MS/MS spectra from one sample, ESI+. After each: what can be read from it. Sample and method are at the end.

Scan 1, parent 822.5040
164.0069:211 [C4H3N3NaO3+] 203.1431:179 [C12H17N3+•] 219.1748:999 [C15H23O+] 220.1784:43 241.1574:41 [C15H22NaO+] 282.1475:48 325.1526:155 [C17H22N2NaO3+] 368.1582:235 586.3268:98 [C33H45N3NaO5+] 822.5053:710 [precursor]
Assignment: Likely formula C48H69N3O7 ([M+Na]+, ion C48H69N3NaO7+). This ion alone may not settle the call. (p = 0.72). Eluted at 4.7 min.

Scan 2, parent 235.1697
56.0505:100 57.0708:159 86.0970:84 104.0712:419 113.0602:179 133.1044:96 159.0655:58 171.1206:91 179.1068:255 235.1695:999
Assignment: Precursor loses C4H8 to 179.1068. Small ions: 113.0602 C6H9O2+, 86.0970 C5H12N+, 57.0708 C4H9+, 56.0505 C3H6N+. Commonly read as 86.0970 (leucine or isoleucine immonium), though other structures fit. No confident formula. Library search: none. Eluted at 4.7 min.

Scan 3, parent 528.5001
57.0709:314 [C4H9+] 59.0613:999 71.0863:381 [C5H11+] 85.1017:221 [C6H13+] 101.0606:216 [C5H9O2+] 111.0446:152 [C6H7O2+] 129.0551:165 [C6H9O3+] 147.0653:131 [C6H11O4+] 311.2583:68 329.2696:49 [C19H37O4+]
Assignment: Likely formula C32H62O4 ([M+NH4]+, ion C32H66NO4+). (p = 0.91). Eluted at 4.7 min.
Possible structures for C32H62O4 [M+NH4]+ (probability): bis(11-methyldodecyl) hexanedioate, CC(C)CCCCCCCCCCOC(=O)CCCCC(=O)OCCCCCCCCCCC(C)C, p=0.16; ditridecyl hexanedioate, CCCCCCCCCCCCCOC(=O)CCCCC(=O)OCCCCCCCCCCCCC, p=0.12; not listed, p=0.72

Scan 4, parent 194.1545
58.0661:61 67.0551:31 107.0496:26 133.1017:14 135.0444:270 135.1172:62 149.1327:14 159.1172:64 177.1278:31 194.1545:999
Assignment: Likely formula C12H19NO ([M+H]+, ion C12H20NO+). Eluted at 4.7 min.

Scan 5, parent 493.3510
57.0708:226 [C4H9+] 60.0817:63 102.1284:740 103.1316:61 109.1017:59 [C8H13+] 127.1122:200 [C8H15O+] 327.2533:178 [C17H36NaO4+] 349.2359:161 [C19H34NaO4+] 493.3511:999 [precursor]
Assignment: The ion is C27H50NaO6+. Likely class: Glycerolipids. (p = 1.00). Eluted at 4.8 min.

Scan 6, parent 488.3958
57.0708:548 [C4H9+] 67.0551:62 [C5H7+] 109.1018:111 [C8H13+] 127.1122:412 [C8H15O+] 327.2535:999 [C19H35O4+] 328.2567:92
Assignment: Ion formula probably C27H54NO6+. Eluted at 4.9 min.

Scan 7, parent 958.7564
109.1019:80 [C8H13+] 127.1122:288 [C8H15O+] 327.2534:999 [C19H35O4+] 328.2572:101 488.3952:54 [C27H54NO6+]
Assignment: Ion formula probably C54H104NO12+. Eluted at 4.9 min.

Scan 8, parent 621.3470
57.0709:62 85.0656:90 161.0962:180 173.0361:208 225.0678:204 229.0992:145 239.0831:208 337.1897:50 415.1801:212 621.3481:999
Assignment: Small ions: 85.0656 C5H9O+, 57.0709 C4H9+. No confident formula. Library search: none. Eluted at 4.9 min.

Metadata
Species: Homo sapiens
Method: positive mode (ESI+)
Material: plasma
Extract: chloroform/methanol (2:1)
Study: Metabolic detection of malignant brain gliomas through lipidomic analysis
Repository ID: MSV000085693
